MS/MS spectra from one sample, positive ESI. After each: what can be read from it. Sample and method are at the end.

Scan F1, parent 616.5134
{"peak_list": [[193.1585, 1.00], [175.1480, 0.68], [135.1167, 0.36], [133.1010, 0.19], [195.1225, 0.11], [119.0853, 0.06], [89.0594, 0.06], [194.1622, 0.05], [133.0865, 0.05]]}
Tentative formulas, best first: C35H70NO7+ (score 0.87, explains 89%). If C35H70NO7+: fragments: 195.1225 C8H19O5+, 193.1585 C13H21O+, 175.1480 C13H19+, 135.1167 C10H15+, 133.1010 C10H13+, 119.0853 C9H11+. RT 21.7 min.

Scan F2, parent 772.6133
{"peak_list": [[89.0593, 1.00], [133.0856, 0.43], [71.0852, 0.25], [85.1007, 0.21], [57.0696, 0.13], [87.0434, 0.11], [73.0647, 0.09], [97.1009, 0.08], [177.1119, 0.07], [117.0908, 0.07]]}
Tentatively CCCCCCCCCCCCCCCCCCOCCOCCOCCOCCOCCOCCOCCOCCOCCOCCOCCO or a related isomer (C40H82O12, [M+NH4]+). Likely class: Organooxygen compounds. RT 22.3 min.
Peak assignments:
  177.1119 = C8H17O4+
  133.0856 = C6H13O3+
  117.0908 = C6H13O2+
  97.1009 = C7H13+
  89.0593 = C4H9O2+
  87.0434 = C4H7O2+
  85.1007 = C6H13+
  73.0647 = C4H9O+
  71.0852 = C5H11+
  57.0696 = C4H9+
Structure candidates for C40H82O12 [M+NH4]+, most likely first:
  CCCCCCCCCCCCCCCCCCOCCOCCOCCOCCOCCOCCOCCOCCOCCOCCOCCO (57%)
  not listed (43%)

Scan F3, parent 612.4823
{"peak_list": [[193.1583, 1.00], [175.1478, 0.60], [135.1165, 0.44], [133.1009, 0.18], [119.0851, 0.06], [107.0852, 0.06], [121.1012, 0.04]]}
Best ion formula, uncertain: C35H66NO7+. RT 20.8 min.
Peak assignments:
  193.1583 = C13H21O+
  175.1478 = C13H19+
  135.1165 = C10H15+
  133.1009 = C10H13+
  121.1012 = C9H13+
  119.0851 = C9H11+
  107.0852 = C8H11+

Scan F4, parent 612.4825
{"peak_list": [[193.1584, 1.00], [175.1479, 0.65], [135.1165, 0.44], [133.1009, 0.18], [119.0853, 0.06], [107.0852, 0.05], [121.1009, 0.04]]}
Best ion formula, uncertain: C35H66NO7+. RT 20.8 min.
Peak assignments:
  193.1584 = C13H21O+
  175.1479 = C13H19+
  135.1165 = C10H15+
  133.1009 = C10H13+
  121.1009 = C9H13+
  119.0853 = C9H11+
  107.0852 = C8H11+

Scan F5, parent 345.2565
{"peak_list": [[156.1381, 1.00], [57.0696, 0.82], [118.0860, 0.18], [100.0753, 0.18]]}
By mass alone: 156.1381 C9H18NO+, 118.0860 C5H12NO2+, 100.0753 C5H10NO+, 57.0696 C4H9+. Tentative formulas, best first: C18H37N2O2S+ (score 0.28, explains 100%). RT 20.5 min.

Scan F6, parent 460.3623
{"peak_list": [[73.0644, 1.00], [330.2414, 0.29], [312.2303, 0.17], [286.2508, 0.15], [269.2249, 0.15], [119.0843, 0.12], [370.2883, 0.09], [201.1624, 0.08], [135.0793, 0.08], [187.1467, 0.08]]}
Best ion formula, uncertain: C25H50NO6+. This scan alone may not settle the call. RT 21.2 min.
Peak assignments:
  135.0793 = C9H11O+
  73.0644 = C4H9O+

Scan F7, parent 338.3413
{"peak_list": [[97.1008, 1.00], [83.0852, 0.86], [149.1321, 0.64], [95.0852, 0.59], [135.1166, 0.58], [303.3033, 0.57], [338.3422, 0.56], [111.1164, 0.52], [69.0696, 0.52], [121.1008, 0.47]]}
Likely formula C22H43NO ([M+H]+, ion C22H44NO+). RT 22.3 min.
Peak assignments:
  338.3422 = C22H44NO+ (precursor)
  303.3033 = C22H39+ loss of H2O + NH3
  149.1321 = C11H17+
  135.1166 = C10H15+
  121.1008 = C9H13+
  111.1164 = C8H15+
  97.1008 = C7H13+
  95.0852 = C7H11+
  83.0852 = C6H11+
  69.0696 = C5H9+

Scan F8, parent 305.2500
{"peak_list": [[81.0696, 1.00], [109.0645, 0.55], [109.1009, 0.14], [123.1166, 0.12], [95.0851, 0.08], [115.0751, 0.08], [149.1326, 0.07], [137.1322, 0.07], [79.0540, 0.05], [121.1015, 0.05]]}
By mass alone: 95.0851 C7H11+, 81.0696 C6H9+, 79.0540 C6H7+. Tentative formulas, best first: C17H37O2S+ (score 0.13, explains 88%). RT 20.0 min.

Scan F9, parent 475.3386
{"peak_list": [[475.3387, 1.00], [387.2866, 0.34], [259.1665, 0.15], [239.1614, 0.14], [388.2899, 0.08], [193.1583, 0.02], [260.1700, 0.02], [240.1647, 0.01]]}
Likely formula C27H48O5 ([M+Na]+, ion C27H48NaO5+). RT 21.2 min.
Peak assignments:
  475.3387 = C27H48NaO5+ (precursor)
  387.2866 = C23H40NaO3+ loss of C4H8O2
  259.1665 = C15H24NaO2+
  239.1614 = C12H24NaO3+
  193.1583 = C13H21O+

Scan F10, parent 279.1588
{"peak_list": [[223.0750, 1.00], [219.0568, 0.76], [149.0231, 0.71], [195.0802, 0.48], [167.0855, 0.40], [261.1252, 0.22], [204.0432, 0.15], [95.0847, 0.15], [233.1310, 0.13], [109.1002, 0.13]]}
The ion is C16H23O4+. RT 20.0 min.

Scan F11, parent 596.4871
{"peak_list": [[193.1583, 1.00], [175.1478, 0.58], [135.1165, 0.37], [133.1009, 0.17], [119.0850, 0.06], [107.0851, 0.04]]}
Likely formula C35H62O6 ([M+NH4]+, ion C35H66NO6+). RT 20.9 min.
Peak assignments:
  193.1583 = C13H21O+
  175.1478 = C13H19+
  135.1165 = C10H15+
  133.1009 = C10H13+
  119.0850 = C9H11+
  107.0851 = C8H11+

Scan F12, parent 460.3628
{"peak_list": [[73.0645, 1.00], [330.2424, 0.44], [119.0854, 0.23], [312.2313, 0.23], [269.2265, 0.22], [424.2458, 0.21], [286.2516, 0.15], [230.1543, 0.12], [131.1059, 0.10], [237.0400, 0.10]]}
Best ion formula, uncertain: C25H50NO6+. This scan alone may not settle the call. RT 21.2 min.
Peak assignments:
  230.1543 = C15H20NO+
  131.1059 = C7H15O2+
  119.0854 = C9H11+
  73.0645 = C4H9O+

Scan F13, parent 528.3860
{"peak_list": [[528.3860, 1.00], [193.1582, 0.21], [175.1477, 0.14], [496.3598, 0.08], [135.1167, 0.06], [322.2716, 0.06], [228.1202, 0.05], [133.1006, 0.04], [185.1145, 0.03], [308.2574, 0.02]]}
Losses from the precursor: CH4O to 496.3598. By mass alone: 135.1167 C10H15+, 133.1006 C10H13+. Tentative formulas, best first: C27H55NNaO7+ (score 0.19, explains 74%). RT 21.4 min.

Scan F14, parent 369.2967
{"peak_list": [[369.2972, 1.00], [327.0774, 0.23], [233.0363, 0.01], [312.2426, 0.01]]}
Best ion formula, uncertain: C20H42NaO4+. This ion alone may not settle the call. RT 20.4 min.

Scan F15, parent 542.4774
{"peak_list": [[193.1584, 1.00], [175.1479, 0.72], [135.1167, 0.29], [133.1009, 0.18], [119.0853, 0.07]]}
Tentative formulas, best first: C32H64NO5+ (score 0.83, explains 79%). If right, neutral C32H60O5, [M+NH4]+. If C32H64NO5+: fragments: 193.1584 C13H21O+, 175.1479 C13H19+, 135.1167 C10H15+, 133.1009 C10H13+, 119.0853 C9H11+. RT 22.2 min.

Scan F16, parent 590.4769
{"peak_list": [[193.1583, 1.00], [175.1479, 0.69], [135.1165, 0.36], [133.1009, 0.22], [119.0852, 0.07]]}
Tentative formulas, best first: C36H64NO5+ (score 0.87, explains 87%). If right, neutral C36H60O5, [M+NH4]+. If C36H64NO5+: fragment formulas: 193.1583 C13H21O+, 175.1479 C13H19+, 135.1165 C10H15+, 133.1009 C10H13+, 119.0852 C9H11+. RT 21.8 min.

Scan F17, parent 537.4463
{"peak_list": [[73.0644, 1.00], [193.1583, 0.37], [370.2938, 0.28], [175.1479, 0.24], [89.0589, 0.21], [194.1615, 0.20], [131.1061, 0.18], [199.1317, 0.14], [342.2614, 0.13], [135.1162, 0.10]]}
By mass alone: 135.1162 C10H15+, 131.1061 C7H15O2+, 73.0644 C4H9O+. RT 21.2 min.

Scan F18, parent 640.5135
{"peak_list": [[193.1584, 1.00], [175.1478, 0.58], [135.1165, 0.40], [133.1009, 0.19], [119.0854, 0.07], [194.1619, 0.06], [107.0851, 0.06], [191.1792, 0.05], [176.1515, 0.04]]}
Tentative formulas, best first: C37H70NO7+ (score 0.83, explains 85%). If C37H70NO7+: main product ions: 193.1584 C13H21O+, 191.1792 C14H23+, 175.1478 C13H19+, 135.1165 C10H15+, 133.1009 C10H13+, 119.0854 C9H11+, 107.0851 C8H11+. RT 20.8 min.

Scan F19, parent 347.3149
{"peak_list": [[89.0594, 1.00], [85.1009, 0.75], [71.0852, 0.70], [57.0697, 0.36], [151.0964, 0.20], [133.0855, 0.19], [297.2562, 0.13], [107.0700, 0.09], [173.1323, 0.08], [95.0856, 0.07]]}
Tentatively 2-[2-(2-tetradecoxyethoxy)ethoxy]ethanol, CCCCCCCCCCCCCCOCCOCCOCCO or a related isomer (C20H42O4, [M+H]+). RT 20.2 min.
Peak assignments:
  151.0964 = C6H15O4+
  107.0700 = C4H11O3+
  95.0856 = C7H11+
  85.1009 = C6H13+
  71.0852 = C5H11+
  57.0697 = C4H9+
Structure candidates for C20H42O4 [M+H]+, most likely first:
  2-[2-(2-tetradecoxyethoxy)ethoxy]ethanol, CCCCCCCCCCCCCCOCCOCCOCCO (40%)
  not listed (60%)

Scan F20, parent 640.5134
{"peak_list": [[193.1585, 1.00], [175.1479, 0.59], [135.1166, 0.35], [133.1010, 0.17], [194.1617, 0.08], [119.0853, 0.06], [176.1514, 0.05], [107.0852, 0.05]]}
Tentative formulas, best first: C37H70NO7+ (score 0.75, explains 88%). If C37H70NO7+: peaks explained: 193.1585 C13H21O+, 175.1479 C13H19+, 135.1166 C10H15+, 133.1010 C10H13+, 119.0853 C9H11+, 107.0852 C8H11+. RT 20.6 min.

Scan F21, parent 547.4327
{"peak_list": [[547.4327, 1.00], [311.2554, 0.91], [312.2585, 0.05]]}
Best ion formula, uncertain: C32H60NaO5+. RT 22.2 min.
Peak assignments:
  547.4327 = C32H60NaO5+ (precursor)
  311.2554 = C17H36NaO3+

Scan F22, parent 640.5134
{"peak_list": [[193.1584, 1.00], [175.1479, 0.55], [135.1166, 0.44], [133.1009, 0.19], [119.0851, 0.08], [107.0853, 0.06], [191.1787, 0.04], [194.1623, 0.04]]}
Tentative formulas, best first: C37H70NO7+ (score 0.82, explains 86%). If C37H70NO7+: fragments: 193.1584 C13H21O+, 191.1787 C14H23+, 175.1479 C13H19+, 135.1166 C10H15+, 133.1009 C10H13+, 119.0851 C9H11+, 107.0853 C8H11+. RT 20.7 min.

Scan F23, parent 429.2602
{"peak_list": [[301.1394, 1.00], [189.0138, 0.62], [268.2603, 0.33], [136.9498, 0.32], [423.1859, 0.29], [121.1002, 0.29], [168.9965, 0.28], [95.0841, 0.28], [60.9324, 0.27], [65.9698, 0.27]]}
Best ion formula, uncertain: C24H38NaO5+. This scan alone may not settle the call. RT 20.6 min.

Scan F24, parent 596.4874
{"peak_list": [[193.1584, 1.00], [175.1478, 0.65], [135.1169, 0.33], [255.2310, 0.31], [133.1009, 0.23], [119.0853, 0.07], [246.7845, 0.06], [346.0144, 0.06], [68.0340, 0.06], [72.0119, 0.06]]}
Likely formula C35H62O6 ([M+NH4]+, ion C35H66NO6+). RT 20.9 min.
Peak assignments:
  255.2310 = C16H31O2+
  193.1584 = C13H21O+
  175.1478 = C13H19+
  135.1169 = C10H15+
  133.1009 = C10H13+
  119.0853 = C9H11+

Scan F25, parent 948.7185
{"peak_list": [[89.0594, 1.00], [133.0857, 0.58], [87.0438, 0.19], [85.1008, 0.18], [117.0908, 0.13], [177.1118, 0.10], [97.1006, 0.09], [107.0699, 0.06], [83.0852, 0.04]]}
Likely formula C48H98O16 ([M+NH4]+, ion C48H102NO16+). RT 22.2 min.
Peak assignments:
  177.1118 = C8H17O4+
  133.0857 = C6H13O3+
  117.0908 = C6H13O2+
  107.0699 = C4H11O3+
  97.1006 = C7H13+
  89.0594 = C4H9O2+
  87.0438 = C4H7O2+
  85.1008 = C6H13+
  83.0852 = C6H11+
Structure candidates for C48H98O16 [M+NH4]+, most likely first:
  CCCCCCCCCCCCCCCCCCOCCOCCOCCOCCOCCOCCOCCOCCOCCOCCOCCOCCOCCOCCOCCO (48%)
  not listed (52%)

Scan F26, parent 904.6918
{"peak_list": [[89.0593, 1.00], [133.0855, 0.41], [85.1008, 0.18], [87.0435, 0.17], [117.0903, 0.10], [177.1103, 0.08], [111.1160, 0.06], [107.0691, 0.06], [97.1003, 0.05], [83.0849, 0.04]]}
Likely formula C46H94O15 ([M+NH4]+, ion C46H98NO15+). RT 22.2 min.
Peak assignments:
  133.0855 = C6H13O3+
  117.0903 = C6H13O2+
  111.1160 = C8H15+
  107.0691 = C4H11O3+
  97.1003 = C7H13+
  89.0593 = C4H9O2+
  87.0435 = C4H7O2+
  85.1008 = C6H13+
  83.0849 = C6H11+
Structure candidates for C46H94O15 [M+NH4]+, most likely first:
  CCCCCCCCCCCCCCCCCCOCCOCCOCCOCCOCCOCCOCCOCCOCCOCCOCCOCCOCCOCCO (48%)
  not listed (52%)

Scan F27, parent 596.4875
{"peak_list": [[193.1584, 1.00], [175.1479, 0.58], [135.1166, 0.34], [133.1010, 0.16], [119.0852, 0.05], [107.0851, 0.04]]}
Likely formula C35H62O6 ([M+NH4]+, ion C35H66NO6+). RT 20.7 min.
Peak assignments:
  193.1584 = C13H21O+
  175.1479 = C13H19+
  135.1166 = C10H15+
  133.1010 = C10H13+
  119.0852 = C9H11+
  107.0851 = C8H11+

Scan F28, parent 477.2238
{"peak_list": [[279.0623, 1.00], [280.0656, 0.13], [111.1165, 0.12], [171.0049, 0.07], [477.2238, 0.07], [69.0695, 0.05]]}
Tentatively CC(C)C(=O)OCC(C)(C)C(OC(=O)c1ccccc1C(=O)OCc1ccccc1)C(C)C or a related isomer (C27H34O6, [M+Na]+). RT 20.6 min.
Peak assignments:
  477.2238 = C27H34NaO6+ (precursor)
  279.0623 = C15H12NaO4+
  111.1165 = C8H15+
  69.0695 = C5H9+
Structure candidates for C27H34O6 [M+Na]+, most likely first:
  CC(C)C(=O)OCC(C)(C)C(OC(=O)c1ccccc1C(=O)OCc1ccccc1)C(C)C (55%)
  CCCC(=O)OCC(C)(C)C(OC(=O)c1ccccc1C(=O)OCc1ccccc1)C(C)C (8%)
  CC(C)C(=O)OC(C(C)C)C(C)(C)COC(=O)c1ccccc1C(=O)OCc1ccccc1 (in silico) (3%)
  not listed (34%)

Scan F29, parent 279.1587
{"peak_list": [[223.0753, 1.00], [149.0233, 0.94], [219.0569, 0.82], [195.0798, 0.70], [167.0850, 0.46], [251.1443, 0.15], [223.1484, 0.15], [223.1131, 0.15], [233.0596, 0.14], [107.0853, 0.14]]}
The ion is C16H23O4+. RT 20.1 min.

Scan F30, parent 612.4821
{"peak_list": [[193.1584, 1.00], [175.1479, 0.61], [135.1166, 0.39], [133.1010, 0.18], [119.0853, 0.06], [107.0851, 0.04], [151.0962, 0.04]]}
Best ion formula, uncertain: C35H66NO7+. RT 20.6 min.
Peak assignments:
  193.1584 = C13H21O+
  175.1479 = C13H19+
  151.0962 = C6H15O4+
  135.1166 = C10H15+
  133.1010 = C10H13+
  119.0853 = C9H11+
  107.0851 = C8H11+

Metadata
Source given for the study: environmental samples
Acquired on: Q Exactive
Study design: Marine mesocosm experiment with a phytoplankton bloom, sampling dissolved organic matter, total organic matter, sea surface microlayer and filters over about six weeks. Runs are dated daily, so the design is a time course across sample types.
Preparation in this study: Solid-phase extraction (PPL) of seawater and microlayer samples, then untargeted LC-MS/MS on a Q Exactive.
Setting: seaspray mesocosm
Extract: solid-phase extraction (PPL)
Material: filter
Title: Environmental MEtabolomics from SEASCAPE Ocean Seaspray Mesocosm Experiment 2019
